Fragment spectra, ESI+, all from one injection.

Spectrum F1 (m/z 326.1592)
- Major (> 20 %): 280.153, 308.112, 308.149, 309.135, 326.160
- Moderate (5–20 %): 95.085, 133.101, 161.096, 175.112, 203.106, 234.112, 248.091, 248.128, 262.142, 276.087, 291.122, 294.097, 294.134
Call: Fragments with one fitting formula: 133.101 C10H13+, 95.085 C7H11+. tR 248 s.

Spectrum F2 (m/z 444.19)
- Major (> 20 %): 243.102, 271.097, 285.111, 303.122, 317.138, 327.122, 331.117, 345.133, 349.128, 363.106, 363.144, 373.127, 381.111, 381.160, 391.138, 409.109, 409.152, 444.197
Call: Unknown. tR 254 s.

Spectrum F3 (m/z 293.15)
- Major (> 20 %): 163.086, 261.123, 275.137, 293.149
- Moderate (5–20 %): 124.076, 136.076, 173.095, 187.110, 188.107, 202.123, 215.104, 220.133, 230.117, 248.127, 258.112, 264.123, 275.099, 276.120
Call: Fragments with one fitting formula: 136.076 C8H10NO+, 124.076 C7H10NO+. Possible markers: 136.076 (tyrosine immonium). tR 248 s.

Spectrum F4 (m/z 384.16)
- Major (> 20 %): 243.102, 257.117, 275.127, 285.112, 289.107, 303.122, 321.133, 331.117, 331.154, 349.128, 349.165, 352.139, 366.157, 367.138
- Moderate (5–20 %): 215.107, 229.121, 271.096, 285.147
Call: Likely metal adduct ion. tR 255 s.

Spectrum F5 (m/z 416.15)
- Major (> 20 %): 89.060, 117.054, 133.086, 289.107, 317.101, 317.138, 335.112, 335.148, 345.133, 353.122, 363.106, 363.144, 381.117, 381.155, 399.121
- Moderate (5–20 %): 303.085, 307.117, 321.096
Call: Fragments with one fitting formula: 133.086 C6H13O3+, 117.054 C5H9O3+, 89.060 C4H9O2+. Possible markers: 133.086 (polyethylene glycol unit), 89.060 (polyethylene glycol unit). tR 246 s.

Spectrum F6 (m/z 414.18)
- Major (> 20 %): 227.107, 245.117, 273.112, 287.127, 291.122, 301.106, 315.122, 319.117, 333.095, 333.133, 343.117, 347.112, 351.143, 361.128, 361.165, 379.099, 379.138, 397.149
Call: Likely metal adduct ion. tR 252 s.

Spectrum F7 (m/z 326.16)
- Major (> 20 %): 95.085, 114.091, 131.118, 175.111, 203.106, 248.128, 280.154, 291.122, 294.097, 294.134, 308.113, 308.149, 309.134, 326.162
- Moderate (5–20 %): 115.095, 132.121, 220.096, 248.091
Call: Fragments with one fitting formula: 131.118 C6H15N2O+, 114.091 C6H12NO+, 95.085 C7H11+. tR 254 s.

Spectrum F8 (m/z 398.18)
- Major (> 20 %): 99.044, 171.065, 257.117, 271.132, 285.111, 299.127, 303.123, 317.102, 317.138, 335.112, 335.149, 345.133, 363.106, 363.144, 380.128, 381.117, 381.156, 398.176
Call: Fragments with one fitting formula: 99.044 C5H7O2+. tR 250 s.

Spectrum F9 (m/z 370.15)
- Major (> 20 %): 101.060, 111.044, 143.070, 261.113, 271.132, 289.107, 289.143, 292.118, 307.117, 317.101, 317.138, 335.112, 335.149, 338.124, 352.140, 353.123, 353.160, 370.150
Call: Fragments with one fitting formula: 143.070 C7H11O3+, 111.044 C6H7O2+, 101.060 C5H9O2+. tR 248 s.

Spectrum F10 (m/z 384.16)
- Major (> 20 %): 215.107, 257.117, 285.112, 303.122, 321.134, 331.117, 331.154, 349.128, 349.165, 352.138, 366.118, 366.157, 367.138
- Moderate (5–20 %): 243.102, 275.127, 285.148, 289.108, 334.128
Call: Likely metal adduct ion. tR 249 s.

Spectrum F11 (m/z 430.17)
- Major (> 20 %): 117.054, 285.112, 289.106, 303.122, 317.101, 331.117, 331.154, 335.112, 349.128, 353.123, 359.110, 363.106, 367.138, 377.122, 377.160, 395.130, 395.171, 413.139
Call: Fragments with one fitting formula: 117.054 C5H9O3+. tR 255 s.

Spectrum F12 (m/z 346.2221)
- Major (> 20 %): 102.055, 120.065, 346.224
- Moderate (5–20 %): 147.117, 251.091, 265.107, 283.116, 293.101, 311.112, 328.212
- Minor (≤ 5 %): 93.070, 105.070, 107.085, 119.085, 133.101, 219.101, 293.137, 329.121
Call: Fragments with one fitting formula: 133.101 C10H13+, 120.065 C4H10NO3+, 119.085 C9H11+, 107.085 C8H11+, 105.070 C8H9+, 102.055 C4H8NO2+, 93.070 C7H9+. tR 247 s.

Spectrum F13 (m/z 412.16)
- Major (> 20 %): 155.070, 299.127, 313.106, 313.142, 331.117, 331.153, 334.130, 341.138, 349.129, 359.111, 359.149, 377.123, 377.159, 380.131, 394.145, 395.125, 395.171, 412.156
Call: Fragments with one fitting formula: 155.070 C8H11O3+. tR 253 s.

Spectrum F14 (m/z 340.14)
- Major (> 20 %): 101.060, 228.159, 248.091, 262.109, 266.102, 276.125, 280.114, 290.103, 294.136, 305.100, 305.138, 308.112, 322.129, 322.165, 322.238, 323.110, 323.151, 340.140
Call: Fragments with one fitting formula: 101.060 C5H9O2+. tR 246 s.

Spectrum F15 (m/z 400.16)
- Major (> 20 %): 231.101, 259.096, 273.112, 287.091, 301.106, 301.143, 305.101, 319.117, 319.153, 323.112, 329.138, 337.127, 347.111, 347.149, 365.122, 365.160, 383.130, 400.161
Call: Unknown. tR 251 s.
